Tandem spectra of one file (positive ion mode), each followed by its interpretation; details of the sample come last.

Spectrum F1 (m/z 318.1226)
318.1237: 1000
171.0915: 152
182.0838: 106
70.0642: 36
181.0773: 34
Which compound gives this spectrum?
Best ion formula, uncertain: C19H16N3O2+. A better scan would help confirm this. Confidence 0.81. Elutes at 351 s.
Peaks:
- 70.0642 C4H8N+
- 171.0915 C11H11N2+
- 318.1237 C19H16N3O2+ (precursor)

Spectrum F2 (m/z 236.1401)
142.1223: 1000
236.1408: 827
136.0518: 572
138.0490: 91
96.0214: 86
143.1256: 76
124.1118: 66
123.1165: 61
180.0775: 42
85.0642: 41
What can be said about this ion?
Fragments with one fitting formula: 124.1118 C8H14N+, 123.1165 C9H15+. Ranked ion formulas (unconfirmed): C12H18N3O2+ (84% of fragment height). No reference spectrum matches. Elutes at 371 s.

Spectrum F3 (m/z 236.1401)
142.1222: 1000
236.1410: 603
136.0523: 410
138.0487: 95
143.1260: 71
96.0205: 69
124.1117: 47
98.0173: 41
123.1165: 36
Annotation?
Ranked ion formulas (unconfirmed): C12H18N3O2+ (75% of fragment height). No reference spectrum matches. Elutes at 369 s.

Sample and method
Organism: Burkholderia cenocepacia
Mass spectrometer: impact II
Sample: medium: M9 minimal medium; extract: ethyl acetate; strain: J2315; method: positive mode, impact II
Dataset: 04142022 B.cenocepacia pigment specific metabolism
